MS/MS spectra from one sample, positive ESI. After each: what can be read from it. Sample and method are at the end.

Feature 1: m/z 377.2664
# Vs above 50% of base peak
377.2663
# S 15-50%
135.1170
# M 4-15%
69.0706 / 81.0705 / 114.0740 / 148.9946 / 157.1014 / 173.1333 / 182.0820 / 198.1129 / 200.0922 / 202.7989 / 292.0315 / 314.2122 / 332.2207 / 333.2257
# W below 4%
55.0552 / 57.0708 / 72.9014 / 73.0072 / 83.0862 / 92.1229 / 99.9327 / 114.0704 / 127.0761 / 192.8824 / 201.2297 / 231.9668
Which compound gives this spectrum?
Fragments with one fitting formula: 173.1333 C13H17+, 157.1014 C12H13+, 127.0761 C7H11O2+, 83.0862 C6H11+, 81.0705 C6H9+, 69.0706 C5H9+, 57.0708 C4H9+, 55.0552 C4H7+. Formula: undetermined. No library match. Retention time: 46.3 min.

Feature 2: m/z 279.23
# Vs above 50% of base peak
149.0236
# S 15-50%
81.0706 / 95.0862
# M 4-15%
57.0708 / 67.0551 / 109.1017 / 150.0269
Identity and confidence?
Fragments with one fitting formula: 67.0551 C5H7+, 57.0708 C4H9+. Formula: undetermined. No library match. Retention time: 45.8 min.

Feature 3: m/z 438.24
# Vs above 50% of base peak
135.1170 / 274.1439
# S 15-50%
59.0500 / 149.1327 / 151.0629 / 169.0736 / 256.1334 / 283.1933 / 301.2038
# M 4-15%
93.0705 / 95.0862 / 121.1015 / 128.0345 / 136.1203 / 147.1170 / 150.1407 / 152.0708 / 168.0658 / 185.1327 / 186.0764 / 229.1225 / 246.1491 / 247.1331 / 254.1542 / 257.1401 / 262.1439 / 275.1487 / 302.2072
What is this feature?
Fragments with one fitting formula: 147.1170 C11H15+, 128.0345 C5H6NO3+, 121.1015 C9H13+, 95.0862 C7H11+, 93.0705 C7H9+, 59.0500 C3H7O+. Formula: undetermined. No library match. Retention time: 46.0 min.

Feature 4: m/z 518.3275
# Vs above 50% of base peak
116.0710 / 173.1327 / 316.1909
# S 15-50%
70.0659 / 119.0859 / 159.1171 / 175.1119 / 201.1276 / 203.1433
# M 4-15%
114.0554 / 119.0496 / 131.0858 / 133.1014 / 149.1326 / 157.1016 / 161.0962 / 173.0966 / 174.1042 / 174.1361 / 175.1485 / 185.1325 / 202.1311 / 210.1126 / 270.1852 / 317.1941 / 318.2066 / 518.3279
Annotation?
Fragments with one fitting formula: 173.1327 C13H17+, 159.1171 C12H15+, 157.1016 C12H13+, 133.1014 C10H13+, 131.0858 C10H11+, 119.0859 C9H11+, 116.0710 C5H10NO2+, 114.0554 C5H8NO2+, 70.0659 C4H8N+. Formula: undetermined. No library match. Retention time: 45.7 min.

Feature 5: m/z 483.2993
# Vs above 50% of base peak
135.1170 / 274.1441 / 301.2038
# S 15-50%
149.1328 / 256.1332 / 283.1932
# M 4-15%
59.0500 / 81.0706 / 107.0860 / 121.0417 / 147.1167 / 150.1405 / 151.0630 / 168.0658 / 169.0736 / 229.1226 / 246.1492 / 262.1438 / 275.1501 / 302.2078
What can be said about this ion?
Fragments with one fitting formula: 59.0500 C3H7O+. Formula: undetermined. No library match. Retention time: 45.6 min.

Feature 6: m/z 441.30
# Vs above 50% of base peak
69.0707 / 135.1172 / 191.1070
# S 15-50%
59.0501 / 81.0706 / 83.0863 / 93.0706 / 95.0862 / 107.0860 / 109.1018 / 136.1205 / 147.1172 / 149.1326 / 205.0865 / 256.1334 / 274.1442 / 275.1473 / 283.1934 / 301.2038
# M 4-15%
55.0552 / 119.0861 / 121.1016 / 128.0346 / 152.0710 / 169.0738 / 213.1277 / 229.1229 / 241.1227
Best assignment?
Fragments with one fitting formula: 152.0710 C8H10NO2+, 147.1172 C11H15+, 128.0346 C5H6NO3+, 121.1016 C9H13+, 119.0861 C9H11+, 109.1018 C8H13+, 107.0860 C8H11+, 95.0862 C7H11+, 93.0706 C7H9+, 83.0863 C6H11+, 81.0706 C6H9+, 69.0707 C5H9+, 59.0501 C3H7O+, 55.0552 C4H7+. Formula: undetermined. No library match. Retention time: 45.7 min.

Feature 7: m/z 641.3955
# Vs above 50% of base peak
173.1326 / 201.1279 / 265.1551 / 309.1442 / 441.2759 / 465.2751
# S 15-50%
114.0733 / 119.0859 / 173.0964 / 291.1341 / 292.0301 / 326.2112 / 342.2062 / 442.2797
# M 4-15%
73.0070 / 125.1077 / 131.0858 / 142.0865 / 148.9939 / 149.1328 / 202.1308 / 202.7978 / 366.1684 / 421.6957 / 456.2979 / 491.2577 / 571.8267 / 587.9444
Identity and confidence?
Fragments with one fitting formula: 173.1326 C13H17+, 131.0858 C10H11+, 125.1077 C7H13N2+, 119.0859 C9H11+. Formula: undetermined. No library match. Retention time: 45.8 min.

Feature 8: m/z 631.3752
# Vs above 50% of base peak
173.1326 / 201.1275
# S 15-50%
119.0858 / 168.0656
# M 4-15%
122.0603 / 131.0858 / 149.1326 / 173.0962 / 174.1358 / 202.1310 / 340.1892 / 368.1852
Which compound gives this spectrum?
Fragments with one fitting formula: 173.1326 C13H17+, 131.0858 C10H11+, 119.0858 C9H11+. Formula: undetermined. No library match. Retention time: 45.6 min.

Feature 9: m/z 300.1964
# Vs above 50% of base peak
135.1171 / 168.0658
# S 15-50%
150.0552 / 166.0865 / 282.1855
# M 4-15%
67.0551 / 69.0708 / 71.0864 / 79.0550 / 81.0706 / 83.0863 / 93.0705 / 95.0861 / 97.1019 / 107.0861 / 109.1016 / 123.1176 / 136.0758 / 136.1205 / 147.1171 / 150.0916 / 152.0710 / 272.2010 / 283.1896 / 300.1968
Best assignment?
Fragments with one fitting formula: 147.1171 C11H15+, 109.1016 C8H13+, 107.0861 C8H11+, 97.1019 C7H13+, 95.0861 C7H11+, 93.0705 C7H9+, 83.0863 C6H11+, 81.0706 C6H9+, 79.0550 C6H7+, 69.0708 C5H9+, 67.0551 C5H7+. Formula: undetermined. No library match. Retention time: 46.4 min.

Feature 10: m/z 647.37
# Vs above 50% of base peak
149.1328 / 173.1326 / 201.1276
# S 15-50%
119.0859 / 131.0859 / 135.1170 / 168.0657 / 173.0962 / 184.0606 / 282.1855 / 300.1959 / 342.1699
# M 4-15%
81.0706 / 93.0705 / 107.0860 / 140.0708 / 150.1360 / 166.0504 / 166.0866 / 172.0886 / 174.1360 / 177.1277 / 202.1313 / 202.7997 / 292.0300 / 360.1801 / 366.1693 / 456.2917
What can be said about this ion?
Fragments with one fitting formula: 173.1326 C13H17+, 131.0859 C10H11+, 119.0859 C9H11+, 107.0860 C8H11+, 93.0705 C7H9+, 81.0706 C6H9+. Formula: undetermined. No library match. Retention time: 46.4 min.

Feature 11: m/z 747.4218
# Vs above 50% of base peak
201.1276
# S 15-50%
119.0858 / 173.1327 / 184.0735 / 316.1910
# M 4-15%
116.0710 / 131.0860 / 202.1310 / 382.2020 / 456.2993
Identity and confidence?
Fragments with one fitting formula: 173.1327 C13H17+, 131.0860 C10H11+, 119.0858 C9H11+, 116.0710 C5H10NO2+. Formula: undetermined. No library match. Retention time: 45.9 min.

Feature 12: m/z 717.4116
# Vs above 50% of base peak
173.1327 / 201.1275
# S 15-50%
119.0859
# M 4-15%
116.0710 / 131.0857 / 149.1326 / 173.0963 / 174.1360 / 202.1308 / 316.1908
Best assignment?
Fragments with one fitting formula: 173.1327 C13H17+, 131.0857 C10H11+, 119.0859 C9H11+, 116.0710 C5H10NO2+. Formula: undetermined. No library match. Retention time: 45.9 min.

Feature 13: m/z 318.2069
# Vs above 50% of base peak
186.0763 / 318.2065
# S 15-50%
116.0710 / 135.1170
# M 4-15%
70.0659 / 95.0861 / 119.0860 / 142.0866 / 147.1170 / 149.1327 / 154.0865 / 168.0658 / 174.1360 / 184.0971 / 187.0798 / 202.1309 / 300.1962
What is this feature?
Fragments with one fitting formula: 147.1170 C11H15+, 116.0710 C5H10NO2+. Formula: undetermined. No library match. Retention time: 45.8 min.

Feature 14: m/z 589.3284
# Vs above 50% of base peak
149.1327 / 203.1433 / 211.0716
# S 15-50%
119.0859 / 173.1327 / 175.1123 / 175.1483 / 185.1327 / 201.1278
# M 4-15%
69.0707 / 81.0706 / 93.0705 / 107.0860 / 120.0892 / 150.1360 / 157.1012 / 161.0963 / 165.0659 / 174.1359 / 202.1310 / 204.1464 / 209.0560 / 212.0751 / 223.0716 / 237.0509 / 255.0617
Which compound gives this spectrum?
Fragments with one fitting formula: 173.1327 C13H17+, 157.1012 C12H13+, 119.0859 C9H11+, 107.0860 C8H11+, 93.0705 C7H9+, 81.0706 C6H9+, 69.0707 C5H9+. Formula: undetermined. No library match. Retention time: 45.7 min.

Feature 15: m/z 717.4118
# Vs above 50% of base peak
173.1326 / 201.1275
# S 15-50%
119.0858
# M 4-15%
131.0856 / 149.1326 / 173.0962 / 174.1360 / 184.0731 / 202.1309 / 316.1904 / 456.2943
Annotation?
Fragments with one fitting formula: 173.1326 C13H17+, 131.0856 C10H11+, 119.0858 C9H11+. Formula: undetermined. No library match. Retention time: 45.5 min.

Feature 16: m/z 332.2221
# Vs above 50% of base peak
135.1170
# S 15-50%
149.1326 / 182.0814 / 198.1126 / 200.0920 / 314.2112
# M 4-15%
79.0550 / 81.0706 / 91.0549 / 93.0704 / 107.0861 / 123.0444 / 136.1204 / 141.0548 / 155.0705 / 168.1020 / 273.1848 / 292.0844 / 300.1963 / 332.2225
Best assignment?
Fragments with one fitting formula: 107.0861 C8H11+, 93.0704 C7H9+, 81.0706 C6H9+, 79.0550 C6H7+. Formula: undetermined. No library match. Retention time: 46.1 min.

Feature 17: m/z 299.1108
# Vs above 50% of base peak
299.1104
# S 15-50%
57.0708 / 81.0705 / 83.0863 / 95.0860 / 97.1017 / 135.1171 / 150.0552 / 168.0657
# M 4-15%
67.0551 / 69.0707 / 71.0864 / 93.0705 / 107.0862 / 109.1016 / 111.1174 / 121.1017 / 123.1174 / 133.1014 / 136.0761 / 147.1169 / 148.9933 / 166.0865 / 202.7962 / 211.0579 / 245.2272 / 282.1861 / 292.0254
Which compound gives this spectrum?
Fragments with one fitting formula: 147.1169 C11H15+, 136.0761 C8H10NO+, 133.1014 C10H13+, 121.1017 C9H13+, 111.1174 C8H15+, 109.1016 C8H13+, 107.0862 C8H11+, 97.1017 C7H13+, 95.0860 C7H11+, 93.0705 C7H9+, 83.0863 C6H11+, 81.0705 C6H9+, 71.0864 C5H11+, 69.0707 C5H9+, 67.0551 C5H7+, 57.0708 C4H9+. Formula: undetermined. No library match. Retention time: 46.3 min.

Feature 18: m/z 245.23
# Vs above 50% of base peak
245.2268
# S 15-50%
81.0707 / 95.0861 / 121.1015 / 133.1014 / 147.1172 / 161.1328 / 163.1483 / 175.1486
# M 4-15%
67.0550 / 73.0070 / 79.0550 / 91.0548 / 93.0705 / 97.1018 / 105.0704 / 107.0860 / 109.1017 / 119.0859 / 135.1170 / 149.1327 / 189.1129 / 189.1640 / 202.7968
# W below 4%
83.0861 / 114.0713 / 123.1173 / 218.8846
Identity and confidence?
Formula: undetermined. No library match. Retention time: 46.3 min.

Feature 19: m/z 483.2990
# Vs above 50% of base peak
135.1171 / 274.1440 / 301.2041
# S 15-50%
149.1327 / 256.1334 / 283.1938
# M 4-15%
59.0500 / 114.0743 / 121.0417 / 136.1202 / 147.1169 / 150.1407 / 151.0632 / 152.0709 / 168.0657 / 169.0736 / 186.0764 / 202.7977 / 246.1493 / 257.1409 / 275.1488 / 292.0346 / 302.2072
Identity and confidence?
Fragments with one fitting formula: 147.1169 C11H15+, 59.0500 C3H7O+. Formula: undetermined. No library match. Retention time: 46.0 min.

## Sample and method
Species: Aspergillus aculeatus
Instrument: Q Exactive
Title: FAC-MS A terreus
MassIVE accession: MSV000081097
